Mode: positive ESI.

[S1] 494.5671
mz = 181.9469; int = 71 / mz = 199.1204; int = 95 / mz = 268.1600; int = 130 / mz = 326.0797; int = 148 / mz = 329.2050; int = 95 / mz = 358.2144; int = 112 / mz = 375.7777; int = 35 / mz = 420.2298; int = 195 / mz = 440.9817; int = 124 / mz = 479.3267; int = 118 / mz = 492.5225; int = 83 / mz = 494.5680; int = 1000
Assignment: Ion formula probably C34H72N+. A better scan would help confirm this. RT 555 s.

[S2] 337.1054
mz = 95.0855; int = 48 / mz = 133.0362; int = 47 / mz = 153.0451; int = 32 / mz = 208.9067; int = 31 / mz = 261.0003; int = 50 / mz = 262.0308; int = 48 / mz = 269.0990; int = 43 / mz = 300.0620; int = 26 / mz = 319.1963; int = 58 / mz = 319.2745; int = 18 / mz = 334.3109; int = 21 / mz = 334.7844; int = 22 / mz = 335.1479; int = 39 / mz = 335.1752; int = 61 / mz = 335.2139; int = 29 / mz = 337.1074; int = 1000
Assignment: Ion formula probably C18H18NaO5+. Another ion of the same compound would help confirm this. RT 552 s.

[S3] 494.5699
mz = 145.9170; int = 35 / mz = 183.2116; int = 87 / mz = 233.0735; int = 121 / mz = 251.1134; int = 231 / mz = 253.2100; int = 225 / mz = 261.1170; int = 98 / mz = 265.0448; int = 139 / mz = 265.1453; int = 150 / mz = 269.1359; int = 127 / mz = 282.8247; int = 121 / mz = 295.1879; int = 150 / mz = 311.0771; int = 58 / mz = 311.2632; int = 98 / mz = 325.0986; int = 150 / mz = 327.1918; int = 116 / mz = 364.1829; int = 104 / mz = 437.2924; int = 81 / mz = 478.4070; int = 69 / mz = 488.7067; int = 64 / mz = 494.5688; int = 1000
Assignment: Ion formula probably C34H72N+. A better scan would help confirm this. Much of the strong signal is not assigned to this ion. RT 557 s.

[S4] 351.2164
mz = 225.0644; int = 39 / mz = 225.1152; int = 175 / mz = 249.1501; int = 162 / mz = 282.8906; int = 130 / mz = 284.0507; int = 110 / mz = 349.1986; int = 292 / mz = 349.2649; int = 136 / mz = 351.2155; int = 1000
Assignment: Tentative formulas, best first: C21H27N4O+, score 0.22. RT 595 s.

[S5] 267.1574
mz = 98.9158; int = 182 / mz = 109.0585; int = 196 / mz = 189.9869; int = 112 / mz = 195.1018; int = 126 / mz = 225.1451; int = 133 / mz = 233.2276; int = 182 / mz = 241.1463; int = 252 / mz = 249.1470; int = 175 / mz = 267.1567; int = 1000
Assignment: Ion formula probably C15H23O4+. A better scan would help confirm this. RT 566 s.

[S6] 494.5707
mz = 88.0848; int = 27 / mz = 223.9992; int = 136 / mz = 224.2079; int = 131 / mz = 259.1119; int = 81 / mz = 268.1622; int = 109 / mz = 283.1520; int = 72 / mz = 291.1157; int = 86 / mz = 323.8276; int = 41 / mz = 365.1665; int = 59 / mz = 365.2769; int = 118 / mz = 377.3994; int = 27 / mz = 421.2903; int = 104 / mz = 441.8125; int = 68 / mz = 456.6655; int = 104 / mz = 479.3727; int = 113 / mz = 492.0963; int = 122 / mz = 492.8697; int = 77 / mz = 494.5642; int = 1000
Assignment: Ion formula probably C34H72N+. A better scan would help confirm this. RT 553 s.

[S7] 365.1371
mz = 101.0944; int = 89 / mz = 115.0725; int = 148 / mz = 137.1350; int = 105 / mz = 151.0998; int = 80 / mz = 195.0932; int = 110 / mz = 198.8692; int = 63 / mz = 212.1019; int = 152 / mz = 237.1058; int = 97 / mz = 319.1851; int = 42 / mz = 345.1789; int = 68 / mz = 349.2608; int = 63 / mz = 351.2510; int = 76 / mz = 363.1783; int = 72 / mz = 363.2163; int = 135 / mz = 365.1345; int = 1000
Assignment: Ion formula probably C20H22NaO5+. Another ion of the same compound would help confirm this. RT 576 s.

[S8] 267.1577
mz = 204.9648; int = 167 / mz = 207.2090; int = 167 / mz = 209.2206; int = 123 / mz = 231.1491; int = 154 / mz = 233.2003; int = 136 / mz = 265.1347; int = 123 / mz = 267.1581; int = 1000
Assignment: Ion formula probably C15H23O4+. A better scan would help confirm this. RT 552 s.

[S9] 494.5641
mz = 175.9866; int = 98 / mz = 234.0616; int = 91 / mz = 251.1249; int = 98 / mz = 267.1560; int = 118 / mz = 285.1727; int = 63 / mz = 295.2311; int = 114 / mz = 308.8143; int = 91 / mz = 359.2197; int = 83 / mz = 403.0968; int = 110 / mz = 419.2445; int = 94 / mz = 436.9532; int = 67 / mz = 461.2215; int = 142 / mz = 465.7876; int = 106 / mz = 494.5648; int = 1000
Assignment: Ion formula probably C34H72N+. A better scan would help confirm this. RT 589 s.

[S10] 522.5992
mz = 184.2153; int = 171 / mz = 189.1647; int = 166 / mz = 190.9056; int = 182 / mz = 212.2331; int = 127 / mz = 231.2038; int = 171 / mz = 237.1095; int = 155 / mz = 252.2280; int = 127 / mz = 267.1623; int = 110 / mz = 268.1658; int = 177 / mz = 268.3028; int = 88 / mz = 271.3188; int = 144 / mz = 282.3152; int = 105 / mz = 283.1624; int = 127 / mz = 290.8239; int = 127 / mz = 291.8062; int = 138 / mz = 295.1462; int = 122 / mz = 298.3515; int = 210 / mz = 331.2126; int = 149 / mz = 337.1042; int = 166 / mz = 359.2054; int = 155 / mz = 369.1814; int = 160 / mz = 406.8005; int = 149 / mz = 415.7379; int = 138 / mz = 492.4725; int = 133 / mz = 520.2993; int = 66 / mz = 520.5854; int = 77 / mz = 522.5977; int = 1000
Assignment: Ion formula probably C36H76N+. A better scan would help confirm this. Much of the strong signal is not assigned to this ion. RT 559 s.

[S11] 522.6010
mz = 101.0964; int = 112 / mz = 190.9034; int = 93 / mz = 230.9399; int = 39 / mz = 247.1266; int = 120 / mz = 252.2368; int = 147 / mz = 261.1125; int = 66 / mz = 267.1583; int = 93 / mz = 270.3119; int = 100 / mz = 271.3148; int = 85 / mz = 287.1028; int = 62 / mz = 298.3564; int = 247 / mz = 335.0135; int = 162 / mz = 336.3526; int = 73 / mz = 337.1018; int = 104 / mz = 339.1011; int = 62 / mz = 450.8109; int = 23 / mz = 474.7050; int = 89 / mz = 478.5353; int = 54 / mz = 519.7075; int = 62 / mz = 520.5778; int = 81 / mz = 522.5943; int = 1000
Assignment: Ion formula probably C36H76N+. A better scan would help confirm this. RT 569 s.

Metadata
Species: Homo sapiens
Acquired on: maXis
Preparation in this study: Swabs extracted in 50:50 ethanol-water, dried and resuspended with internal standards; UPLC C18 reverse phase, Maxis Impact II QTOF, positive ESI, data-dependent MS/MS.
Material: skin swab, chest
Clinical group: healthy
Time: Week 11
Method: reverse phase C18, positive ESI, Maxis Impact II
Title: Lululemon clothes study
Accession: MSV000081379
